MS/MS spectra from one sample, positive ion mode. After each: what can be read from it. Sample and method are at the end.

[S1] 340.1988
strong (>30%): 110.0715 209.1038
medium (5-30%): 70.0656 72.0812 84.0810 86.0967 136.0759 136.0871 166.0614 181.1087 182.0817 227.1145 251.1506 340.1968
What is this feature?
C15H26N5O4+; most likely C15H25N5O4 as [M+H]+. No structure assigned. RT = 29 s.
Chance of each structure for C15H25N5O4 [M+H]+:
  CCC(C)C(NC(=O)C(Cc1cnc[nH]1)NC(=O)C(C)N)C(=O)O (9%)
  CC(C)CC(NC(=O)C(Cc1cnc[nH]1)NC(=O)C(C)N)C(=O)O (4%)
  none of these (87%)
Peaks:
  m/z 340.1968 C15H26N5O4+ precursor
  m/z 251.1506 C12H19N4O2+
  m/z 227.1145 C9H15N4O3+
  m/z 209.1038 C9H13N4O2+
  m/z 182.0817 C9H12NO3+
  m/z 181.1087 C8H13N4O+
  m/z 166.0614 C7H8N3O2+
  m/z 136.0871 C7H10N3+
  m/z 136.0759 C8H10NO+
  m/z 110.0715 C5H8N3+
  m/z 86.0967 C5H12N+
  m/z 84.0810 C5H10N+
  m/z 72.0812 C4H10N+
  m/z 70.0656 C4H8N+

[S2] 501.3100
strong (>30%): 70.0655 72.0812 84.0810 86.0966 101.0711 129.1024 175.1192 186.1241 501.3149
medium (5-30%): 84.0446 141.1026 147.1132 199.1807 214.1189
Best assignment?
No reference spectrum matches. Formula: undetermined. Small ions: 147.1132 C6H15N2O2+, 141.1026 C7H13N2O+, 101.0711 C4H9N2O+, 86.0966 C5H12N+, 84.0810 C5H10N+, 84.0446 C4H6NO+, 72.0812 C4H10N+, 70.0655 C4H8N+. RT = 28 s

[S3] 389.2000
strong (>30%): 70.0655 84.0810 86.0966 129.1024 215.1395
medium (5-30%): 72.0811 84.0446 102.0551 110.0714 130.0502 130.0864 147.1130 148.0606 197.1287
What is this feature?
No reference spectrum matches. Formula: undetermined. Small ions: 148.0606 C5H10NO4+, 147.1130 C6H15N2O2+, 130.0864 C6H12NO2+, 130.0502 C5H8NO3+, 110.0714 C5H8N3+, 102.0551 C4H8NO2+, 86.0966 C5H12N+, 84.0810 C5H10N+, 84.0446 C4H6NO+, 72.0811 C4H10N+, 70.0655 C4H8N+. RT = 31 s

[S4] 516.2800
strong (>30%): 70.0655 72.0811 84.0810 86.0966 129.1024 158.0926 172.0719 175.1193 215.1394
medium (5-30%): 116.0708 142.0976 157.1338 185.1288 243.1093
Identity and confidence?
C21H38N7O8+; most likely C21H37N7O8 as [M+H]+. No structure assigned. A better scan would help confirm this. RT = 27 s.
Peaks:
  m/z 243.1093 C9H15N4O4+
  m/z 215.1394 C10H19N2O3+
  m/z 185.1288 C9H17N2O2+
  m/z 175.1193 C6H15N4O2+
  m/z 172.0719 C6H10N3O3+
  m/z 158.0926 C6H12N3O2+
  m/z 157.1338 C8H17N2O+
  m/z 142.0976 C6H12N3O+
  m/z 116.0708 C5H10NO2+
  m/z 86.0966 C5H12N+
  m/z 84.0810 C5H10N+
  m/z 72.0811 C4H10N+
  m/z 70.0655 C4H8N+

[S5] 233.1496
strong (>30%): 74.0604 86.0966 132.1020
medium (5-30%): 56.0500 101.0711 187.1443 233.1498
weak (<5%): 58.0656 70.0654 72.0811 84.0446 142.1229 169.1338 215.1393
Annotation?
C10H21N2O4+; most likely C10H20N2O4 as [M+H]+. No structure assigned. Class: Carboxylic acids and derivatives. RT = 30 s.
Chance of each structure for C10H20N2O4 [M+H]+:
  Threonylleucine, CC(C)CC(NC(=O)C(N)C(C)O)C(=O)O (30%)
  Thr-Ile, CCC(C)C(NC(=O)C(N)C(C)O)C(=O)O (10%)
  none of these (60%)
Peaks:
  m/z 233.1498 C10H21N2O4+ precursor
  m/z 187.1443 C9H19N2O2+
  m/z 132.1020 C6H14NO2+
  m/z 101.0711 C4H9N2O+
  m/z 86.0966 C5H12N+
  m/z 74.0604 C3H8NO+
  m/z 56.0500 C3H6N+

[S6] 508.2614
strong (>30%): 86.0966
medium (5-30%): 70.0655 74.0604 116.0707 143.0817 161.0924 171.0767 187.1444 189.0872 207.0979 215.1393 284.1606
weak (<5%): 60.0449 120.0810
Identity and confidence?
C20H38N5O10+; most likely C20H37N5O10 as [M+H]+. No structure assigned. RT = 29 s.
Peaks:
  m/z 284.1606 C13H22N3O4+
  m/z 215.1393 C10H19N2O3+
  m/z 207.0979 C7H15N2O5+
  m/z 189.0872 C7H13N2O4+
  m/z 187.1444 C9H19N2O2+
  m/z 171.0767 C7H11N2O3+
  m/z 161.0924 C6H13N2O3+
  m/z 143.0817 C6H11N2O2+
  m/z 120.0810 C8H10N+
  m/z 116.0707 C5H10NO2+
  m/z 86.0966 C5H12N+
  m/z 74.0604 C3H8NO+
  m/z 70.0655 C4H8N+
  m/z 60.0449 C2H6NO+

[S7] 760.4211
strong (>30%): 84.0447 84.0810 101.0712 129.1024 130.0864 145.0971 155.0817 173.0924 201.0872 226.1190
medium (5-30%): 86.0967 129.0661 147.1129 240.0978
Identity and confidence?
Ion formula probably C32H58N9O12+. RT = 29 s.
Peaks:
  m/z 240.0978 C10H14N3O4+
  m/z 226.1190 C10H16N3O3+
  m/z 201.0872 C8H13N2O4+
  m/z 173.0924 C7H13N2O3+
  m/z 155.0817 C7H11N2O2+
  m/z 147.1129 C6H15N2O2+
  m/z 145.0971 C6H13N2O2+
  m/z 130.0864 C6H12NO2+
  m/z 129.0661 C5H9N2O2+
  m/z 101.0712 C4H9N2O+
  m/z 86.0967 C5H12N+
  m/z 84.0810 C5H10N+
  m/z 84.0447 C4H6NO+

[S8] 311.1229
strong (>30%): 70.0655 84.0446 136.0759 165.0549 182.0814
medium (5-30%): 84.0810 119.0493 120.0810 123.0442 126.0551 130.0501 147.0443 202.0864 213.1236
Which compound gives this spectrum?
Likely alpha-Glutamyl-Tyrosine, NC(CCC(=O)O)C(=O)NC(Cc1ccc(O)cc1)C(=O)O or a close isomer (C14H18N2O6, [M+H]+). Class: Carboxylic acids and derivatives. RT = 30 s.
Chance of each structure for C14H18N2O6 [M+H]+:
  alpha-Glutamyl-Tyrosine, NC(CCC(=O)O)C(=O)NC(Cc1ccc(O)cc1)C(=O)O (83%)
  none of these (17%)
Peaks:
  m/z 213.1236 C10H17N2O3+
  m/z 202.0864 C12H12NO2+
  m/z 182.0814 C9H12NO3+
  m/z 165.0549 C9H9O3+
  m/z 147.0443 C9H7O2+
  m/z 136.0759 C8H10NO+
  m/z 130.0501 C5H8NO3+
  m/z 126.0551 C6H8NO2+
  m/z 123.0442 C7H7O2+
  m/z 120.0810 C8H10N+
  m/z 119.0493 C8H7O+
  m/z 84.0810 C5H10N+
  m/z 84.0446 C4H6NO+
  m/z 70.0655 C4H8N+

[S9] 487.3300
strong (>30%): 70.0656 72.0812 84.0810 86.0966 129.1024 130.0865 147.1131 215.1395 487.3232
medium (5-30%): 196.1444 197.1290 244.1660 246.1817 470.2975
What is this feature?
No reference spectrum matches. Formula: undetermined. Small ions: 147.1131 C6H15N2O2+, 130.0865 C6H12NO2+, 86.0966 C5H12N+, 84.0810 C5H10N+, 72.0812 C4H10N+, 70.0656 C4H8N+. RT = 28 s

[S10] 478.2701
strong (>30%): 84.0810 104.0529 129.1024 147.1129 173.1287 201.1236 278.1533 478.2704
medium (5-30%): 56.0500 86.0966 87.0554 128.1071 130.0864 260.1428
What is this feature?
C20H40N5O6S+; most likely C20H39N5O6S as [M+H]+. No structure assigned. Class: Polypeptides. RT = 29 s.
Chance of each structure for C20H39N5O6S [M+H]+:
  CCC(C)C(NC(=O)C(N)CO)C(=O)NC(CCSC)C(=O)NC(CCCCN)C(=O)O (in silico) (6%)
  CSCCC(NC(=O)C(CC(C)C)NC(=O)C(N)CO)C(=O)NC(CCCCN)C(=O)O (in silico) (4%)
  none of these (90%)
Peaks:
  m/z 478.2704 C20H40N5O6S+ precursor
  m/z 278.1533 C11H24N3O3S+
  m/z 201.1236 C9H17N2O3+
  m/z 173.1287 C8H17N2O2+
  m/z 147.1129 C6H15N2O2+
  m/z 130.0864 C6H12NO2+
  m/z 128.1071 C7H14NO+
  m/z 104.0529 C4H10NS+
  m/z 87.0554 C3H7N2O+
  m/z 86.0966 C5H12N+
  m/z 84.0810 C5H10N+
  m/z 56.0500 C3H6N+

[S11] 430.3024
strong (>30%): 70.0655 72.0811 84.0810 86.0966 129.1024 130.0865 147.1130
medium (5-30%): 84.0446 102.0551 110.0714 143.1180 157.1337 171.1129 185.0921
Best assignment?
[M+H]+ of C20H39N5O5; a weak lead is CCC(C)C(N)C(=O)NC(C(=O)NC(C)C(=O)NC(CCCCN)C(=O)O)C(C)C or something close to it. Class: Polypeptides. RT = 31 s.
Peaks:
  m/z 185.0921 C8H13N2O3+
  m/z 171.1129 C8H15N2O2+
  m/z 157.1337 C8H17N2O+
  m/z 147.1130 C6H15N2O2+
  m/z 143.1180 C7H15N2O+
  m/z 130.0865 C6H12NO2+
  m/z 110.0714 C5H8N3+
  m/z 102.0551 C4H8NO2+
  m/z 86.0966 C5H12N+
  m/z 84.0810 C5H10N+
  m/z 84.0446 C4H6NO+
  m/z 72.0811 C4H10N+
  m/z 70.0655 C4H8N+

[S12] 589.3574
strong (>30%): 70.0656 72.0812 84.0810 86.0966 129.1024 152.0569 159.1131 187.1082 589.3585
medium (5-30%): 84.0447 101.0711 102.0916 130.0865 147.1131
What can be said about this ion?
Ion formula probably C26H49N6O9+. Another ion of the same compound would help confirm this. RT = 27 s.
Peaks:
  m/z 589.3585 C26H49N6O9+ precursor
  m/z 187.1082 C8H15N2O3+
  m/z 159.1131 C7H15N2O2+
  m/z 152.0569 C5H6N5O+
  m/z 147.1131 C6H15N2O2+
  m/z 130.0865 C6H12NO2+
  m/z 102.0916 C5H12NO+
  m/z 101.0711 C4H9N2O+
  m/z 86.0966 C5H12N+
  m/z 84.0810 C5H10N+
  m/z 84.0447 C4H6NO+
  m/z 72.0812 C4H10N+
  m/z 70.0656 C4H8N+

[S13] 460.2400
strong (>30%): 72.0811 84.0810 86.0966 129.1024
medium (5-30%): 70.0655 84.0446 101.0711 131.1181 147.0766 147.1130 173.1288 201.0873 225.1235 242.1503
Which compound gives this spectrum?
C19H34N5O8+; most likely C19H33N5O8 as [M+H]+. No structure assigned. RT = 31 s.
Peaks:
  m/z 242.1503 C11H20N3O3+
  m/z 225.1235 C11H17N2O3+
  m/z 201.0873 C8H13N2O4+
  m/z 173.1288 C8H17N2O2+
  m/z 147.1130 C6H15N2O2+
  m/z 147.0766 C5H11N2O3+
  m/z 131.1181 C6H15N2O+
  m/z 101.0711 C4H9N2O+
  m/z 86.0966 C5H12N+
  m/z 84.0810 C5H10N+
  m/z 84.0446 C4H6NO+
  m/z 72.0811 C4H10N+
  m/z 70.0655 C4H8N+

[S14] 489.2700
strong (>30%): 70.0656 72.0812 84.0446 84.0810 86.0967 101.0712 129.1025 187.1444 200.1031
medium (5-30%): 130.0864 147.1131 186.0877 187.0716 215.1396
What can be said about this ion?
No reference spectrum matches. Candidate ion formulas, none certain: C25H37N4O6+ (score 0.11, explains 100%). Small ions: 147.1131 C6H15N2O2+, 130.0864 C6H12NO2+, 101.0712 C4H9N2O+, 86.0967 C5H12N+, 84.0810 C5H10N+, 84.0446 C4H6NO+, 72.0812 C4H10N+, 70.0656 C4H8N+. RT = 27 s

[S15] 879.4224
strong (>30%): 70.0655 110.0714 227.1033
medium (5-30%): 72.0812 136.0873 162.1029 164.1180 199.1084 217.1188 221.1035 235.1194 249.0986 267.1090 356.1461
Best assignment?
C38H59N10O14+; most likely C38H58N10O14 as [M+H]+. No structure assigned. Class: Polypeptides. RT = 30 s.
Chance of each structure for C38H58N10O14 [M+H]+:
  CC(NC(=O)C(N)C(C)C)C(=O)N1CCCC1C(=O)NC(CCC(=O)O)C(=O)NC(CCC(=O)O)C(=O)NC(Cc1cnc[nH]1)C(=O)N1CCCC1C(=O)NC(C(=O)O)C(C)O (22%)
  none of these (78%)
Peaks:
  m/z 267.1090 C11H15N4O4+
  m/z 249.0986 C11H13N4O3+
  m/z 235.1194 C11H15N4O2+
  m/z 221.1035 C10H13N4O2+
  m/z 217.1188 C9H17N2O4+
  m/z 199.1084 C9H15N2O3+
  m/z 164.1180 C9H14N3+
  m/z 162.1029 C9H12N3+
  m/z 136.0873 C7H10N3+
  m/z 110.0714 C5H8N3+
  m/z 72.0812 C4H10N+
  m/z 70.0655 C4H8N+

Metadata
Sample origin: Mus musculus
Instrument: Q Exactive
Preparation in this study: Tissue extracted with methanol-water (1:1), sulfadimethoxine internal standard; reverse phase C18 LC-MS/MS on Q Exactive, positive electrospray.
This injection: method: reverse phase C18, positive ESI, Q Exactive; material: ileum; extract: methanol-water (1:1)
Dataset: ABX 3D Mouse Plates 1-16
MassIVE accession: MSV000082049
